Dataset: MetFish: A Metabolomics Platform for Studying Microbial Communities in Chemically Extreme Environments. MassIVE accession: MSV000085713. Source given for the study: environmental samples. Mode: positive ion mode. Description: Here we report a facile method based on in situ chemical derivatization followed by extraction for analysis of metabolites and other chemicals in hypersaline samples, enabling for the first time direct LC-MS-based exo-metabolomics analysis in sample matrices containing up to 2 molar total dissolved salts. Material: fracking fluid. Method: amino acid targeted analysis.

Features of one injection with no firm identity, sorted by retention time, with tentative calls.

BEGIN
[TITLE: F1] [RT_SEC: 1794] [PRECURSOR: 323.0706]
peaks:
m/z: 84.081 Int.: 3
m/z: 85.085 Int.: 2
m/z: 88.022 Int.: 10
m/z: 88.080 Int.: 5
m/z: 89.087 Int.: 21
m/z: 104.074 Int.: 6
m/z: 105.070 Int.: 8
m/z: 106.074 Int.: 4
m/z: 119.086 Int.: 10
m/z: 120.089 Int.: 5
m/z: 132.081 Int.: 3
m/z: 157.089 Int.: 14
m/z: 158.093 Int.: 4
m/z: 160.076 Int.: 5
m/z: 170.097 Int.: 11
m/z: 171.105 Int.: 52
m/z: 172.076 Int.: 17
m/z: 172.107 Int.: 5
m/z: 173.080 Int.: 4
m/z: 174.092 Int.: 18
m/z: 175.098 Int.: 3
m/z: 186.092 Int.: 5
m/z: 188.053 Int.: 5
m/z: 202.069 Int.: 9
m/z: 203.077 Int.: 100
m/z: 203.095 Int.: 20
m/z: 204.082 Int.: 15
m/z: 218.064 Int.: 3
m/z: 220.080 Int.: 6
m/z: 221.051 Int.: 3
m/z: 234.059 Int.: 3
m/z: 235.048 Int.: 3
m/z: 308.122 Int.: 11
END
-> Candidate ion formulas, none certain: C14H15N2O5S+ (78% of fragment height). By mass alone: 119.086 C9H11+, 105.070 C8H9+.

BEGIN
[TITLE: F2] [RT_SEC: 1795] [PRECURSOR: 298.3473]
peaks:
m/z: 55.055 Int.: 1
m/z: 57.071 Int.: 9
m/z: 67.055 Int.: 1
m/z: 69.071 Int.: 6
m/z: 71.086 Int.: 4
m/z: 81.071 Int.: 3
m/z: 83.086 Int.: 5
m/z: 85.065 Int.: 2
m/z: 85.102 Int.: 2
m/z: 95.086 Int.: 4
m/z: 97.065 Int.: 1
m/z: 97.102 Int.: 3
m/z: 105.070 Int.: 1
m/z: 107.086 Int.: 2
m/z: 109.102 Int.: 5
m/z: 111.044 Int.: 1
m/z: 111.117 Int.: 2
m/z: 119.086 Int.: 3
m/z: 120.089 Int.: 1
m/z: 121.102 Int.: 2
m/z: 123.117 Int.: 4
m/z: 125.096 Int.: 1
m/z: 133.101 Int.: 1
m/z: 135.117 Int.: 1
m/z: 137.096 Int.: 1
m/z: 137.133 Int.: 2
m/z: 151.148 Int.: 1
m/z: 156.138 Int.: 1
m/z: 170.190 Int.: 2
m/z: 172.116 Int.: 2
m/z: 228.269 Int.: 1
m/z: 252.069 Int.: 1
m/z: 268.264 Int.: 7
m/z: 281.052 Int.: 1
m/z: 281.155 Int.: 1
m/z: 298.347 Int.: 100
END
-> Assigned ions: 69.071 C5H9+, 57.071 C4H9+. Ion formula probably C20H44N+.

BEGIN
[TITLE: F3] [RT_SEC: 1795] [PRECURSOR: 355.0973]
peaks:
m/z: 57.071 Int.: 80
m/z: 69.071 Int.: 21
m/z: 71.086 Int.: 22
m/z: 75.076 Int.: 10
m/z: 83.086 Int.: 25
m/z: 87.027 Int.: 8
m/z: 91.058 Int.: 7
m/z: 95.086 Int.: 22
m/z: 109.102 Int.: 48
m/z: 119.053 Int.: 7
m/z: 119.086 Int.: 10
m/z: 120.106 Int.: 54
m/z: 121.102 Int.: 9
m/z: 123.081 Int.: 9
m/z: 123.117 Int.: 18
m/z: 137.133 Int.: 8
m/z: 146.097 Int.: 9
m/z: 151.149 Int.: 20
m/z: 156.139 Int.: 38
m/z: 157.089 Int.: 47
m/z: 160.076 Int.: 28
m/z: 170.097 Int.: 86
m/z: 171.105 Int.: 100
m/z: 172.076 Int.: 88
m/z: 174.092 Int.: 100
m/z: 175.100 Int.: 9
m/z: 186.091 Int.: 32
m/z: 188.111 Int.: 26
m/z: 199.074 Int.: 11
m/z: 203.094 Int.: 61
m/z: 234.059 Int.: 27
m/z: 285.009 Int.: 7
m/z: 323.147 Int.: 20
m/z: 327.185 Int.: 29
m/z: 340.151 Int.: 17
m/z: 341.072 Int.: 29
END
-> Candidate ion formulas, none certain: C15H19N2O6S+ (81% of fragment height). By mass alone: 109.102 C8H13+, 83.086 C6H11+, 57.071 C4H9+.

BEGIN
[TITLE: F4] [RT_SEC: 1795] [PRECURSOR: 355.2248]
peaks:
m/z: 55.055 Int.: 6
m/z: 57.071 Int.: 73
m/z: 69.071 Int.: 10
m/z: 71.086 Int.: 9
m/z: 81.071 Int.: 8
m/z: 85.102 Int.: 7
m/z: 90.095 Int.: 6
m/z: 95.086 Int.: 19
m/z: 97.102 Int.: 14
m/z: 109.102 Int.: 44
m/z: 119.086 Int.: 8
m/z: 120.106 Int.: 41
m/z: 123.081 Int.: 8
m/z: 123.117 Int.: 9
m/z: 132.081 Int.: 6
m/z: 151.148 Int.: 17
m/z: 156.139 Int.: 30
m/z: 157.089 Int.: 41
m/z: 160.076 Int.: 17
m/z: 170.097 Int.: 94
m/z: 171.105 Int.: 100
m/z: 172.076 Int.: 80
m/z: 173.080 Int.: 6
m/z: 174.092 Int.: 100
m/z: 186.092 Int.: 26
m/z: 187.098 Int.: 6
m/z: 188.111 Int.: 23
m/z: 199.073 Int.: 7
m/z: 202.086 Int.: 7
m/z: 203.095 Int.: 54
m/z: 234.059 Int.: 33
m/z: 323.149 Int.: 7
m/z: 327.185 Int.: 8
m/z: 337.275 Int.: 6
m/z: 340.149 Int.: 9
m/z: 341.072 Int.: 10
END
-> Ion formula probably C16H36O6P+. The call may need more than this one scan.

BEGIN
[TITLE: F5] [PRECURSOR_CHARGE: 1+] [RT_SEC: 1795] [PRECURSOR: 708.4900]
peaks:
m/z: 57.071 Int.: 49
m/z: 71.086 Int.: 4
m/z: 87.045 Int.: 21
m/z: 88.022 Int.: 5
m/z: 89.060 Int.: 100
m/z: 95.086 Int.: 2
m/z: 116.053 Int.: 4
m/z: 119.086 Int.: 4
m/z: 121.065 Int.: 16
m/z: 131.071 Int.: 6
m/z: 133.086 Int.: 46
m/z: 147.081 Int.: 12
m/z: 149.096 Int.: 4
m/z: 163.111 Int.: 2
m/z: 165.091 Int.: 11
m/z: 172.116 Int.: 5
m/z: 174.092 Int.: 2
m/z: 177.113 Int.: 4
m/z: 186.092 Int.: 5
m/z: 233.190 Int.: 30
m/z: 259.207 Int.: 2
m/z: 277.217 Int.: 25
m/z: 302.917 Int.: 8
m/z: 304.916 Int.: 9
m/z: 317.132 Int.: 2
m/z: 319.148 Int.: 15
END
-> [M+NH4]+ of C36H66O12, probably Octoxynol-11, CC(C)(C)CC(C)(C)c1ccc(OCCOCCOCCOCCOCCOCCOCCOCCOCCOCCOCCO)cc1. Likely class: Benzene and substituted derivatives.
Ranked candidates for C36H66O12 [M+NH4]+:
  Octoxynol-11, CC(C)(C)CC(C)(C)c1ccc(OCCOCCOCCOCCOCCOCCOCCOCCOCCOCCOCCO)cc1, p=0.74
  CCCCCCCCc1ccc(OCCOCCOCCOCCOCCOCCOCCOCCOCCOCCOCCO)cc1, p=0.03
  something else, p=0.23

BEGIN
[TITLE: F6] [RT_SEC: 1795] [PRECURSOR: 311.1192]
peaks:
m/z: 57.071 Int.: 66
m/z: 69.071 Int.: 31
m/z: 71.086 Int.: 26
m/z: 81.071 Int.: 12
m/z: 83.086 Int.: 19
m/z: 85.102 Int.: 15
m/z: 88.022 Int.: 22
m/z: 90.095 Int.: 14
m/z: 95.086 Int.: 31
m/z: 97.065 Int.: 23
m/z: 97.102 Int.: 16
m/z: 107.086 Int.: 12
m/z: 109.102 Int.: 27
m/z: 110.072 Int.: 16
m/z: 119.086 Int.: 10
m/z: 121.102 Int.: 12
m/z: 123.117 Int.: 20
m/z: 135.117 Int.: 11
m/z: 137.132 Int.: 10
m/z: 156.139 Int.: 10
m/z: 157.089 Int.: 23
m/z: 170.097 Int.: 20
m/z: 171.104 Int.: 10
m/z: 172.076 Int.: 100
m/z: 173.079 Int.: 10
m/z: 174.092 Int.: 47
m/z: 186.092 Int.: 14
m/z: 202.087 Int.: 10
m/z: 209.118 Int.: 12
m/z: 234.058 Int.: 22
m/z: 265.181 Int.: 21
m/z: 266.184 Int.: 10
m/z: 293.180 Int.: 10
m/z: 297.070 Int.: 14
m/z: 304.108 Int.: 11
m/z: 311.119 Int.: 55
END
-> Candidate ion formulas, none certain: C18H16FN2O2+ (75% of fragment height). By mass alone: 95.086 C7H11+, 69.071 C5H9+, 57.071 C4H9+.

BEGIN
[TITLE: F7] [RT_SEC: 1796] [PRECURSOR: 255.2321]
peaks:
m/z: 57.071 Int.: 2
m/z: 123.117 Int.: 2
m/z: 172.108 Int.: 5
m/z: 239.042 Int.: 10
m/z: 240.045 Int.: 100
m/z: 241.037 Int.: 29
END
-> Ion formula probably C16H31O2+.

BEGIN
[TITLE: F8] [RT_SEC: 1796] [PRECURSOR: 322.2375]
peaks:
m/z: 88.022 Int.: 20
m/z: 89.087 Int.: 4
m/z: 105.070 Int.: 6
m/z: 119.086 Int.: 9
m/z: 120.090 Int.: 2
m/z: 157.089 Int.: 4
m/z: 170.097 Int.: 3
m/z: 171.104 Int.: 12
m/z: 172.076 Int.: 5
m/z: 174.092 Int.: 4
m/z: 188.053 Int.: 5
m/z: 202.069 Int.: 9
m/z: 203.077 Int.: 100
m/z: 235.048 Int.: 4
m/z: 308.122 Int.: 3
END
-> By mass alone: 119.086 C9H11+, 105.070 C8H9+.

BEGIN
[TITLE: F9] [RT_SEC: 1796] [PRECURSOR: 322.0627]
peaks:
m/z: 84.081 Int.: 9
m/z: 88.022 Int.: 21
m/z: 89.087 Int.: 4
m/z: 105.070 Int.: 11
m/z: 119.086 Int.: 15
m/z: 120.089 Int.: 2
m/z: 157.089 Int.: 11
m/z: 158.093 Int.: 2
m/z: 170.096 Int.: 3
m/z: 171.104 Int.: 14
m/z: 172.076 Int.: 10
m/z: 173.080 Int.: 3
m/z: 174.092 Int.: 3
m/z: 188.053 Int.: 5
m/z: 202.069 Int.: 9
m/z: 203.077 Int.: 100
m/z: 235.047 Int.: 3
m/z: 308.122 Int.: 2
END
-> By mass alone: 119.086 C9H11+, 105.070 C8H9+, 84.081 C5H10N+.

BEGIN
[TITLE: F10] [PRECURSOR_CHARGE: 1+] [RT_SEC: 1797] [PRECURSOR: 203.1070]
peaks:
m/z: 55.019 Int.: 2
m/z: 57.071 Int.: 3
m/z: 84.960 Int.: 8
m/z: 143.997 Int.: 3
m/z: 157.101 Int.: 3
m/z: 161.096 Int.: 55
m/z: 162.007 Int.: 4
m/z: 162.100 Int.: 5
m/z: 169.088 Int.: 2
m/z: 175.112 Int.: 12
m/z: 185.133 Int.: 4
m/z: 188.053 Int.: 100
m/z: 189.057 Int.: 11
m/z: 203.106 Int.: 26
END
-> Ion formula probably C13H15O2+. Possibly formed in the source.

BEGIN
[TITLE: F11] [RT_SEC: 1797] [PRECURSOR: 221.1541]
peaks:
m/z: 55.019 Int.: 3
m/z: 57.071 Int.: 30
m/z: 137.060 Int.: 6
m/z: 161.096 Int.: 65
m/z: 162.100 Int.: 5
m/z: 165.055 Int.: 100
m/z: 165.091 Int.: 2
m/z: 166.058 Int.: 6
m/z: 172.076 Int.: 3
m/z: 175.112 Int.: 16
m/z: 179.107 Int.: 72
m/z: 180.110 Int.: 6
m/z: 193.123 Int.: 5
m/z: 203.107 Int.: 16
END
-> C14H21O2+; most likely C14H20O2 as [M+H]+. No structure assigned.

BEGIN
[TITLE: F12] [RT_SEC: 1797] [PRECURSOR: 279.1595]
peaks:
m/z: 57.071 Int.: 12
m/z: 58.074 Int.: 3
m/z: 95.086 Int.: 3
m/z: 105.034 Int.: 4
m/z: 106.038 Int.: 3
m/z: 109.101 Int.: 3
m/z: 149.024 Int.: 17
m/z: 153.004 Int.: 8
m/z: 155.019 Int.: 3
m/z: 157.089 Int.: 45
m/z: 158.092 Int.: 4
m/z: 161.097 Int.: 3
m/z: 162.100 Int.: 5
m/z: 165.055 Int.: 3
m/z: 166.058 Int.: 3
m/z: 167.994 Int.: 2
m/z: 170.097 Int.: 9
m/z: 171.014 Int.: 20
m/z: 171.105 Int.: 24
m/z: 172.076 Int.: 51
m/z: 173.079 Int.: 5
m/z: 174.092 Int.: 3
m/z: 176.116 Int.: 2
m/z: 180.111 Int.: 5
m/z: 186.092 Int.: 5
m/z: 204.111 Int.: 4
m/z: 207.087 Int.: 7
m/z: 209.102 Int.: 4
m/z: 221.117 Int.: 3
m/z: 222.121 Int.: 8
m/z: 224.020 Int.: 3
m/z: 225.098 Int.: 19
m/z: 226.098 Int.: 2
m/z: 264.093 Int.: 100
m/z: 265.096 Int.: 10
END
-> C16H23O4+; most likely C16H22O4 as [M+H]+. No structure assigned.

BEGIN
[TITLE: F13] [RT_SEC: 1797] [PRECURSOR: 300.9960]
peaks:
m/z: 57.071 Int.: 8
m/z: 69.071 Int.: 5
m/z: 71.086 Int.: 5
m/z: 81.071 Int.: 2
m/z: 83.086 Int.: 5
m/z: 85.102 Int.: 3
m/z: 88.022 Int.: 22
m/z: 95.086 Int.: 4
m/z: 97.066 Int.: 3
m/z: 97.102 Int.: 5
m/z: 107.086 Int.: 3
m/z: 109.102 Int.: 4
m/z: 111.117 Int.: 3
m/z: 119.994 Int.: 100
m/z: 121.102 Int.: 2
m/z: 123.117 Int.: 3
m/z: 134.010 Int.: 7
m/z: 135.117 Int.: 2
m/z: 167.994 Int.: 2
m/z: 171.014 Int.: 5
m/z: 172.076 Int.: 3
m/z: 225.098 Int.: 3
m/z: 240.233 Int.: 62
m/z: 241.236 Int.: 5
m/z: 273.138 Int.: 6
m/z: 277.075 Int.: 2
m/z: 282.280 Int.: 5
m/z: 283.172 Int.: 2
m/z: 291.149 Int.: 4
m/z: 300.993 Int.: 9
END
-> By mass alone: 97.102 C7H13+, 83.086 C6H11+, 57.071 C4H9+.

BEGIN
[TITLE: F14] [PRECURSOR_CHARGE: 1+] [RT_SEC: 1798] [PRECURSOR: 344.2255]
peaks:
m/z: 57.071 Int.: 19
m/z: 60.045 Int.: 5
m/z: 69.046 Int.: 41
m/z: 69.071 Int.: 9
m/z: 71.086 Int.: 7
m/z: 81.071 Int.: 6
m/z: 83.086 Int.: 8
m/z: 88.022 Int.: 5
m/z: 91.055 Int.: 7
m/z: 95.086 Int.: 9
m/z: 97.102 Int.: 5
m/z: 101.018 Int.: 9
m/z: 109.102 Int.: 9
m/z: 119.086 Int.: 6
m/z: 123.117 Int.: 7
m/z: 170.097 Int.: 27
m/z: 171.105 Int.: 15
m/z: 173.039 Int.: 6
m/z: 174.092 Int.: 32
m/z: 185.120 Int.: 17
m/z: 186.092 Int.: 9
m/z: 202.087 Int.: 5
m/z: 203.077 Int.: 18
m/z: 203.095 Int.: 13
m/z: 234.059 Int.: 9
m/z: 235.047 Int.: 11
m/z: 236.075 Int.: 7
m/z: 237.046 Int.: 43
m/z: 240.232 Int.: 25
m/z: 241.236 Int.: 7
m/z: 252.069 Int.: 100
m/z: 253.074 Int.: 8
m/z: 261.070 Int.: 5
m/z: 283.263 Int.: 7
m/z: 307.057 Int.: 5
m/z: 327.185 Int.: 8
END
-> By mass alone: 69.071 C5H9+, 69.046 C3H5N2+, 57.071 C4H9+.

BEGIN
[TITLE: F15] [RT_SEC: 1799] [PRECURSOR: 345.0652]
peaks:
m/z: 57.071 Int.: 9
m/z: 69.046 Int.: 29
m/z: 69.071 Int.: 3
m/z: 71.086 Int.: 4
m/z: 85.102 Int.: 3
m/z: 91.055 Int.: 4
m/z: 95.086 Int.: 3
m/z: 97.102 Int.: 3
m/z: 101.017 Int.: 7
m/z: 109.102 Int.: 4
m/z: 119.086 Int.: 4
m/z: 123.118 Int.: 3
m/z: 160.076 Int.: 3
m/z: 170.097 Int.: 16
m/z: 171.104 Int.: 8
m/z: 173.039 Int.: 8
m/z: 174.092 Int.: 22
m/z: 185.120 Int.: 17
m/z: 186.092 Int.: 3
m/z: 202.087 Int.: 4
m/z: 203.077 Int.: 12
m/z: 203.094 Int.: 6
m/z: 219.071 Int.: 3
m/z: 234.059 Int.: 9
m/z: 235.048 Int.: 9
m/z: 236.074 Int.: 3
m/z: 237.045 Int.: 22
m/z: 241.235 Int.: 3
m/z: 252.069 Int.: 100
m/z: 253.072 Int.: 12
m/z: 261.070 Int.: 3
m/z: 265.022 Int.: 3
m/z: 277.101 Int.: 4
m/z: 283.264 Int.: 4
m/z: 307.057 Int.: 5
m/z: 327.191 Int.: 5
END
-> Candidate ion formulas, none certain: C15H13N4O4S+ (84% of fragment height). By mass alone: 69.046 C3H5N2+, 57.071 C4H9+.
